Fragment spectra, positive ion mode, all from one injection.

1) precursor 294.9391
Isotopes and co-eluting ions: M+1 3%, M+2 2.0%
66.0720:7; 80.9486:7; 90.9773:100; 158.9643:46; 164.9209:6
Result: Likely inorganic or metal-containing ion. (p = 0.80). Eluted at 5.1 min. Energy setting: 27.5.

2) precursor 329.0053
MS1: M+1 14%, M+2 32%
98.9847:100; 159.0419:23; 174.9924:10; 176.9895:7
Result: Tentative composition C9H19Cl3O4P+. The selected precursor is its M+2 isotope peak. Eluted at 5.1 min. Energy setting: 27.5.

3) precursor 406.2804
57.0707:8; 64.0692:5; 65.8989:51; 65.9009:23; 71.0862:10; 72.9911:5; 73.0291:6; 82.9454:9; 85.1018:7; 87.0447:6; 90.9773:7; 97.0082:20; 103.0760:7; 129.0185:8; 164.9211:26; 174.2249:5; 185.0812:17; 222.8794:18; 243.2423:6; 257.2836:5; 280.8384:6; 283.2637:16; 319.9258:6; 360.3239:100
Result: Tentative composition C20H40NO7+. The call may need more than this one scan. Some main peaks are unassigned, so the spectrum may be mixed. The spectrum may be mixed. Eluted at 5.1 min. Energy setting: 27.5.

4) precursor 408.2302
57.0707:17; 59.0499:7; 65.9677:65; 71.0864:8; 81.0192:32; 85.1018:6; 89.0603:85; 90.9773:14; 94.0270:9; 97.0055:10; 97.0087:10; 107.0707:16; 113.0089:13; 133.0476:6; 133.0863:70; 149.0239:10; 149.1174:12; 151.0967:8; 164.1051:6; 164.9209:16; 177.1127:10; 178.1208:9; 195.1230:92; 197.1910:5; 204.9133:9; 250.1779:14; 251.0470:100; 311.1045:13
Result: By mass alone: 151.0967 C6H15O4+, 149.1174 C7H17O3+, 133.0863 C6H13O3+, 107.0707 C4H11O3+, 89.0603 C4H9O2+. The spectrum may be mixed. Eluted at 5.1 min. Energy setting: 27.5.

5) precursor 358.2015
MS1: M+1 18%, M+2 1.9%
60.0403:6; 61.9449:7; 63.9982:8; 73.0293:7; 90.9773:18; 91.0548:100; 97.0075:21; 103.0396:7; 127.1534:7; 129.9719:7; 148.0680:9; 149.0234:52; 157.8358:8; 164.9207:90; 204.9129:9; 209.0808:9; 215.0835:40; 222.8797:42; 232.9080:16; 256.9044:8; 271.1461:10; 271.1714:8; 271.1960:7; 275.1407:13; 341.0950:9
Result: Tentative composition C21H28NO4+. The call may need more than this one scan. Some main peaks are unassigned, so the spectrum may be mixed. Eluted at 5.1 min. Energy setting: 27.5.

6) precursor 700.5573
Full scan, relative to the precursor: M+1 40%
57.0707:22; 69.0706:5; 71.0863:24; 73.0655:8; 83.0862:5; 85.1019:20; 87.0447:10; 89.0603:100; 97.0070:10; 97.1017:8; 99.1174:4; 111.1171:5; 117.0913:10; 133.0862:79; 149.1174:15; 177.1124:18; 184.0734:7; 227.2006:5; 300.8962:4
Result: [M+NH4]+ of C36H74O11; a weak lead is CCCCCCCCCCCCCCCCOCCOCCOCCOCCOCCOCCOCCOCCOCCOCCO or something close to it. Class: Organooxygen compounds. (p = 0.52). Eluted at 5.1 min. Energy setting: 27.5.
Chance of each structure for C36H74O11 [M+NH4]+: 0.40 CCCCCCCCCCCCCCCCOCCOCCOCCOCCOCCOCCOCCOCCOCCOCCO | 0.60 something else

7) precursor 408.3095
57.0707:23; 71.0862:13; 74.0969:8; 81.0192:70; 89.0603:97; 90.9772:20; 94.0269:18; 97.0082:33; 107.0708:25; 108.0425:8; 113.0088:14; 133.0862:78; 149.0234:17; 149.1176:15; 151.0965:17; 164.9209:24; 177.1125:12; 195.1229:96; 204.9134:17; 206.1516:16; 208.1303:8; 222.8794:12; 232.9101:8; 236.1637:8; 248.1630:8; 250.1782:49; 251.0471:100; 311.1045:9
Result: By mass alone: 149.1176 C7H17O3+, 149.0234 C8H5O3+, 133.0862 C6H13O3+, 107.0708 C4H11O3+, 89.0603 C4H9O2+. The spectrum may be mixed. Eluted at 5.1 min. Energy setting: 27.5.

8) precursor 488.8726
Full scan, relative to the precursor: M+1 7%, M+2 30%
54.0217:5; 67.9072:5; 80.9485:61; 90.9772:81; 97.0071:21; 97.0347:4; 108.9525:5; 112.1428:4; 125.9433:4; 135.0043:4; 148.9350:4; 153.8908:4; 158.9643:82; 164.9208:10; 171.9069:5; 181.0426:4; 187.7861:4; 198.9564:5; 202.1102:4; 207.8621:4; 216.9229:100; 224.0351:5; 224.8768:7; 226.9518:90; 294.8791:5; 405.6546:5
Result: Likely inorganic or metal-containing ion. (p = 0.80). Eluted at 5.1 min. Energy setting: 27.5.

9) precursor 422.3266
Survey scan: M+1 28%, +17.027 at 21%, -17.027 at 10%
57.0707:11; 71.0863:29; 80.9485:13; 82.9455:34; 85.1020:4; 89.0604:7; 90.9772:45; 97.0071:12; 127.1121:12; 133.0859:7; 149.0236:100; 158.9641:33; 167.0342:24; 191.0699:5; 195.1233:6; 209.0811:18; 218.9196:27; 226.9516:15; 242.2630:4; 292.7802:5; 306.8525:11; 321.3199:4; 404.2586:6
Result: C25H44NO4+; most likely C25H40O4 as [M+NH4]+. No structure assigned. Class: Benzene and substituted derivatives. (p = 0.70). Eluted at 5.1 min. Energy setting: 27.5.
Chance of each structure for C25H40O4 [M+NH4]+: 0.04 3-O-nonyl 1-O-octyl benzene-1,3-dicarboxylate, CCCCCCCCCOC(=O)c1cccc(C(=O)OCCCCCCCC)c1 | 0.04 1-O-propyl 3-O-tetradecyl benzene-1,3-dicarboxylate, CCCCCCCCCCCCCCOC(=O)c1cccc(C(=O)OCCC)c1 | 0.04 1-O-propyl 4-O-tetradecyl benzene-1,4-dicarboxylate, CCCCCCCCCCCCCCOC(=O)c1ccc(C(=O)OCCC)cc1 | 0.88 something else

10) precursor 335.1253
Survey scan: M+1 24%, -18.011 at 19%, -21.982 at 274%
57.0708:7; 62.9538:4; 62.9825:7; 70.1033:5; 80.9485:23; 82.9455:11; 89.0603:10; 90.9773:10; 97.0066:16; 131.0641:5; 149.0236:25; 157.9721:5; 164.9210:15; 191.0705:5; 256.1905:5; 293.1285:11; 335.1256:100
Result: Ion formula C19H20NaO4+; adduct and structure open. This ion alone may not settle the call. Eluted at 5.1 min. Energy setting: 27.5.

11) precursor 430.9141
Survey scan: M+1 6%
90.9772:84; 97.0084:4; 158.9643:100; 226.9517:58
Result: Likely salt cluster ion: C6H6O12Na7+. (p = 0.84). Eluted at 5.1 min. Energy setting: 27.5.

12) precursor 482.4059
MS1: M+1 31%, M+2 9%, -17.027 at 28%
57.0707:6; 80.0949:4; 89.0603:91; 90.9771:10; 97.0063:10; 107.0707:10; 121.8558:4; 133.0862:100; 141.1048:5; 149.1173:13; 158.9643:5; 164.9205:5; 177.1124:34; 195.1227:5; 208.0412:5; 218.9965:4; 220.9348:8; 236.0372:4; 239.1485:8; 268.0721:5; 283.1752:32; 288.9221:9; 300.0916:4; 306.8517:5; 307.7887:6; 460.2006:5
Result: C25H56NO7+; most likely C25H52O7 as [M+NH4]+. No structure assigned. Class: Organooxygen compounds. (p = 0.88). Eluted at 5.2 min. Energy setting: 27.5.
Chance of each structure for C25H52O7 [M+NH4]+: 0.27 CCCCCCCCCCCCCOCCOCCOCCOCCOCCOCCO | 0.08 CCCCCCCCCCCC(C)OCCOCCOCCOCCOCCOCCO (in silico) | 0.65 something else

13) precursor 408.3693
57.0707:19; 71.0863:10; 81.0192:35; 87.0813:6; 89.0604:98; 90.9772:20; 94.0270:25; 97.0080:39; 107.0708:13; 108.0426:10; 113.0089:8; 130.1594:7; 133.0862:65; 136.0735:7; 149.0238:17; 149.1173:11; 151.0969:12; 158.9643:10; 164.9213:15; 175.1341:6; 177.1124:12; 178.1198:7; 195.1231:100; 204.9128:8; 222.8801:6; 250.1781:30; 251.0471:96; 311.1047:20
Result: Tentative composition C22H50NO5+. (p = 0.64) The spectrum may be mixed. Eluted at 5.2 min. Energy setting: 27.5.
Chance of each structure for C22H46O5 [M+NH4]+: 0.39 2-[2-[2-(2-tetradecoxyethoxy)ethoxy]ethoxy]ethanol, CCCCCCCCCCCCCCOCCOCCOCCOCCO | 0.03 CCCCCCCCCCCCC(C)OCCOCCOCCOCCO (in silico) | 0.58 something else

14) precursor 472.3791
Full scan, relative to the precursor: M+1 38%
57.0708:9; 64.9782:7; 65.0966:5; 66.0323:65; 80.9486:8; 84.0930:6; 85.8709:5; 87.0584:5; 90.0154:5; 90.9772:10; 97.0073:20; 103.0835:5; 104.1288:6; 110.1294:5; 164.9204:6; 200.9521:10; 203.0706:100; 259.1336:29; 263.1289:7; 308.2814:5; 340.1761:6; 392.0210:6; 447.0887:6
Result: Tentative composition C30H50NO3+. A better scan would help confirm this. (p = 0.78). Eluted at 5.2 min. Energy setting: 27.5.

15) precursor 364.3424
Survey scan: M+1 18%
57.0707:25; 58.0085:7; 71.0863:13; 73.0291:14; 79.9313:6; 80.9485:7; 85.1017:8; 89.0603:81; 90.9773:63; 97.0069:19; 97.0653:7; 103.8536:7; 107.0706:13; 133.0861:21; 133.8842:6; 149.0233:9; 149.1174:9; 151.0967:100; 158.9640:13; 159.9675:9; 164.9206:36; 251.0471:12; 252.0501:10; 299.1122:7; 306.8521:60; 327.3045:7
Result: [M+NH4]+ of C20H42O4; a weak lead is 2-[2-(2-tetradecoxyethoxy)ethoxy]ethanol, CCCCCCCCCCCCCCOCCOCCOCCO or something close to it. (p = 0.60). Eluted at 5.2 min. Energy setting: 27.5.
Chance of each structure for C20H42O4 [M+NH4]+: 0.60 2-[2-(2-tetradecoxyethoxy)ethoxy]ethanol, CCCCCCCCCCCCCCOCCOCCOCCO | 0.40 something else

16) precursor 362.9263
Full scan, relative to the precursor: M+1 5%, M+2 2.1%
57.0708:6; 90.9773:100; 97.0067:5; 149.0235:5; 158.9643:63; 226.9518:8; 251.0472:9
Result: Likely salt cluster ion: C5H5O10Na6+. (p = 0.94). Eluted at 5.2 min. Energy setting: 27.5.

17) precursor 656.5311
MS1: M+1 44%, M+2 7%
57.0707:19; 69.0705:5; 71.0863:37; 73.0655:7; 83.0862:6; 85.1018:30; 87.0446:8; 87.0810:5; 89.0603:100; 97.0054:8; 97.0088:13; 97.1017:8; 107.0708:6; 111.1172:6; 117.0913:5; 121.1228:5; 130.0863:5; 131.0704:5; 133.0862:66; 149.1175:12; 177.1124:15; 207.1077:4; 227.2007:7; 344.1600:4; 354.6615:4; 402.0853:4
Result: [M+NH4]+ of C34H70O10; a weak lead is CCCCCCCCCCCCCCCCOCCOCCOCCOCCOCCOCCOCCOCCOCCO or something close to it. Class: Organooxygen compounds. (p = 0.69). Eluted at 5.2 min. Energy setting: 27.5.
Chance of each structure for C34H70O10 [M+NH4]+: 0.69 CCCCCCCCCCCCCCCCOCCOCCOCCOCCOCCOCCOCCOCCOCCO | 0.31 something else

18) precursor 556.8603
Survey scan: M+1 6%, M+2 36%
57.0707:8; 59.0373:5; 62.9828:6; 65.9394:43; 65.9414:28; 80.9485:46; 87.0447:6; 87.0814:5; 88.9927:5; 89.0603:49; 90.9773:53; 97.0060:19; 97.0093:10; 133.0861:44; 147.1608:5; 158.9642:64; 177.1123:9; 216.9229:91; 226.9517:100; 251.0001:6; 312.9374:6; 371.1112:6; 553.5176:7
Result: Likely inorganic or metal-containing ion. (p = 0.80). Eluted at 5.2 min. Energy setting: 27.5.

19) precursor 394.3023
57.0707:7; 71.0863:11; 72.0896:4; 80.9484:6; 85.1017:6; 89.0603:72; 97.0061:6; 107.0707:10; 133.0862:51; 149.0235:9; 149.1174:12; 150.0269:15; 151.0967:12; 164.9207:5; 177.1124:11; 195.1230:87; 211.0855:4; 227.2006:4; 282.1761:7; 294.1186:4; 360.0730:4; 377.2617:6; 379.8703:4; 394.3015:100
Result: By mass alone: 151.0967 C6H15O4+, 149.1174 C7H17O3+, 133.0862 C6H13O3+, 107.0707 C4H11O3+, 89.0603 C4H9O2+. The spectrum may be mixed. Eluted at 5.2 min. Energy setting: 27.5.

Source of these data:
Sample origin: Homo sapiens
MS platform: Thermo Q Exactive Orbitrap
Study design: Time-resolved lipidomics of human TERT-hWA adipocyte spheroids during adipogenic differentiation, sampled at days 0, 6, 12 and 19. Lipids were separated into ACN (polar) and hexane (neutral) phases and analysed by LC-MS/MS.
Sample: time: day 0; treatment: adipogenic differentiation cocktail; strain: TERT-hWA; material: Adipocyte spheroids; method: ACN phase; reversed phase C18; positive mode; extract: ACN phase
Title: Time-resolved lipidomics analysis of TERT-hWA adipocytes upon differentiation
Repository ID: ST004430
